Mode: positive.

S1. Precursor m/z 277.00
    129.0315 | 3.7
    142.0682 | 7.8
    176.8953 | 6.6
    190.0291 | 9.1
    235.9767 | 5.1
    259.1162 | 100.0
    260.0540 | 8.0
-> Reads as inorganic or metal-containing ion. A better scan would help confirm this. Estimated probability 0.78. Retention 219 s.

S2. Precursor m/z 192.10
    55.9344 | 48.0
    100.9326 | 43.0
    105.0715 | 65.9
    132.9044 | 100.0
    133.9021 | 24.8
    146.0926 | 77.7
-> Reads as inorganic or metal-containing ion. A better scan would help confirm this. Estimated probability 0.78. Retention 219 s.

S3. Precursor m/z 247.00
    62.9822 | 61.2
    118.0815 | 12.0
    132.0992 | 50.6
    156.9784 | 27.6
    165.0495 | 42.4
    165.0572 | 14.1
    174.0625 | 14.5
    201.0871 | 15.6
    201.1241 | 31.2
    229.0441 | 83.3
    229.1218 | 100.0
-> Reads as inorganic or metal-containing ion. A better scan would help confirm this. Estimated probability 0.78. The spectrum may be mixed. Retention 220 s.

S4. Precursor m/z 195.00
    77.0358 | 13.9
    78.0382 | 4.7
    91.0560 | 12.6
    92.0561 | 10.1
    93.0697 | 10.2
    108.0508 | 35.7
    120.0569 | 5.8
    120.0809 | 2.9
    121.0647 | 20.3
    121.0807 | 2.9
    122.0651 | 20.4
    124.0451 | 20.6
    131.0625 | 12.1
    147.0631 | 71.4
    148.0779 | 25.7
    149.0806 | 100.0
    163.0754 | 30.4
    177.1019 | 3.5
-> Reads as inorganic or metal-containing ion. A better scan would help confirm this. Estimated probability 0.78. Retention 220 s.

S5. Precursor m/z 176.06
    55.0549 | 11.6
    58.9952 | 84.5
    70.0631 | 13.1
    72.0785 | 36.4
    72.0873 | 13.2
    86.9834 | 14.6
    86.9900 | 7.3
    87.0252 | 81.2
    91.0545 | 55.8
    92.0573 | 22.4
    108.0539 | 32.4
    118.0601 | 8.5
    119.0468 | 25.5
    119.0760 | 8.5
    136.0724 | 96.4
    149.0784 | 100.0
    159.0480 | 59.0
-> Reads as inorganic or metal-containing ion. A better scan would help confirm this. Estimated probability 0.78. Retention 220 s.

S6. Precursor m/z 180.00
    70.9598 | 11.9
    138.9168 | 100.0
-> Reads as inorganic or metal-containing ion. A better scan would help confirm this. Estimated probability 0.78. Retention 220 s.

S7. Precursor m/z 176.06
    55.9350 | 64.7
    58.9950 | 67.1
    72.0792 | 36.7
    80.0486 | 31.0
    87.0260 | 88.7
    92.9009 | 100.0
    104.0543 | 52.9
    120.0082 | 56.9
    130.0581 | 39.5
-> Reads as inorganic or metal-containing ion. A better scan would help confirm this. Estimated probability 0.78. Retention 218 s.

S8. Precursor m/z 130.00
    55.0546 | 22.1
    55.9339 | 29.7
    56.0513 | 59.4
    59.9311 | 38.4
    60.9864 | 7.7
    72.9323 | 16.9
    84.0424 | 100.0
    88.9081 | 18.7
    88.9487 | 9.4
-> Reads as inorganic or metal-containing ion. A better scan would help confirm this. Estimated probability 0.78. Retention 219 s.

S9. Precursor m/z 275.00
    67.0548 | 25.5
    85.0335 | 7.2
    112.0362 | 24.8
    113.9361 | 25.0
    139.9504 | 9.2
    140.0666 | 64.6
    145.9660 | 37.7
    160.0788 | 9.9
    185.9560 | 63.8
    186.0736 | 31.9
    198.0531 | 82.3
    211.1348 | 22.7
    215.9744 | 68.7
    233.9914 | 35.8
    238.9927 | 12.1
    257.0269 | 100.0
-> Reads as inorganic or metal-containing ion. A better scan would help confirm this. Estimated probability 0.78. Retention 220 s.

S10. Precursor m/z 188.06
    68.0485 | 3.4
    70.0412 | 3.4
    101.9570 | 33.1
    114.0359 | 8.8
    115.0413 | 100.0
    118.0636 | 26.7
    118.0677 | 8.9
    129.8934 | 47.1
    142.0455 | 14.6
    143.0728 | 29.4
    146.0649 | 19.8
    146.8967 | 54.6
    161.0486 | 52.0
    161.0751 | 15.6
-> Reads as inorganic or metal-containing ion. A better scan would help confirm this. Estimated probability 0.78. Retention 218 s.

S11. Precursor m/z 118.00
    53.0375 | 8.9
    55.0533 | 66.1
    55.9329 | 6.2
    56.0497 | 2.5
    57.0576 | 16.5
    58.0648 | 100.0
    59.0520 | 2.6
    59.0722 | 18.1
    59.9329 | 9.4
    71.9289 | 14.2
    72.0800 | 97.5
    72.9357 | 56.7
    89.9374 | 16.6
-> Reads as inorganic or metal-containing ion. A better scan would help confirm this. Estimated probability 0.78. Retention 219 s.

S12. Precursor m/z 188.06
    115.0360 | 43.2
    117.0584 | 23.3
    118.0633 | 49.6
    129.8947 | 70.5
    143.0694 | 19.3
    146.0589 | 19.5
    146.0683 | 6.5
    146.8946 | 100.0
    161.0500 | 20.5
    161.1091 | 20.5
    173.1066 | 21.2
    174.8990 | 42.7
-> Reads as inorganic or metal-containing ion. A better scan would help confirm this. Estimated probability 0.78. Retention 221 s.

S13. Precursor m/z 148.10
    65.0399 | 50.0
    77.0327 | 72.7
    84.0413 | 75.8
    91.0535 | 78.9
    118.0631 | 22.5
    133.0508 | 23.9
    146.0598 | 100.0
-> Reads as inorganic or metal-containing ion. A better scan would help confirm this. Estimated probability 0.78. Retention 218 s.

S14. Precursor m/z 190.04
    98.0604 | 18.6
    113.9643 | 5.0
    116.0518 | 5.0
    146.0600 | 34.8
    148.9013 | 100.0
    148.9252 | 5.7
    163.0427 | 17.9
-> Reads as inorganic or metal-containing ion. A better scan would help confirm this. Estimated probability 0.78. Retention 218 s.

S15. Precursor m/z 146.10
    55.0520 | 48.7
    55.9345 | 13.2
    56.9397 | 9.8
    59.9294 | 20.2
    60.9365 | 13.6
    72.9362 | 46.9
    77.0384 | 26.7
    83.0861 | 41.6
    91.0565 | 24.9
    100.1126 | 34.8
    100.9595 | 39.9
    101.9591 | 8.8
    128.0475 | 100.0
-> Reads as inorganic or metal-containing ion. A better scan would help confirm this. Estimated probability 0.78. Retention 219 s.

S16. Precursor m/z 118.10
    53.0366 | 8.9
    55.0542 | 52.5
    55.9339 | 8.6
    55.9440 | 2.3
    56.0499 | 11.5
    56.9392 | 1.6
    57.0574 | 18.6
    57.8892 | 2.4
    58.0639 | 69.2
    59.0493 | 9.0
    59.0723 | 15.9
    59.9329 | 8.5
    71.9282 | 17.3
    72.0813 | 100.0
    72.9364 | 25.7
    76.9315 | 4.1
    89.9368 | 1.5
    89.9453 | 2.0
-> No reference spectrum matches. No confident formula. Small ions: 59.0493 C3H7O+. Retention 219 s.

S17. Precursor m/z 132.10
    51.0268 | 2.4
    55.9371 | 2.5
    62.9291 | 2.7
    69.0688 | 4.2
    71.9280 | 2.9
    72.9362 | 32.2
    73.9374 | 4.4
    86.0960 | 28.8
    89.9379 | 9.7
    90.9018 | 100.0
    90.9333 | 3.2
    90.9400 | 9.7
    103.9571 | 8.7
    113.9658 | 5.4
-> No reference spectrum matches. No confident formula. Small ions: 86.0960 C5H12N+. Possible markers: 86.0960 (leucine or isoleucine immonium). The spectrum may be mixed. Retention 219 s.

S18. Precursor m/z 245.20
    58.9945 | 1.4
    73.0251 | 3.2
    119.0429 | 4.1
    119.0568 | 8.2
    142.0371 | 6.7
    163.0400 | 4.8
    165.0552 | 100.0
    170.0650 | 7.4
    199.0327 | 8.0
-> Reads as inorganic or metal-containing ion. A better scan would help confirm this. Estimated probability 0.78. Retention 220 s.

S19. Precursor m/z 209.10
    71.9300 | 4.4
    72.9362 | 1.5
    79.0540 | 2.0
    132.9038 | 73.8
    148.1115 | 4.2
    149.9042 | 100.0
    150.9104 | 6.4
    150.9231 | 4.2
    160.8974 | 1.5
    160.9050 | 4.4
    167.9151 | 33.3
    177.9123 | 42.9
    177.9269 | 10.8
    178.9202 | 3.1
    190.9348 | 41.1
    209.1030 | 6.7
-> Reads as inorganic or metal-containing ion. Estimated probability 0.80. Retention 220 s.

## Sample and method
Organism: Mus musculus
Instrument: ABI Sciex 5600 TripleTOF
Preparation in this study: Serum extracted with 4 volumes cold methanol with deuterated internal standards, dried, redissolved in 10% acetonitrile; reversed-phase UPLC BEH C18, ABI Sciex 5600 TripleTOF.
Run details: treatment: none (chow diet); genotype: Ahr heterozygous (Ahr+/-); material: serum; chromatography: Reversed phase; ACQUITY UPLC BEH C18 (100 x 2.1mm,1.7um)
Data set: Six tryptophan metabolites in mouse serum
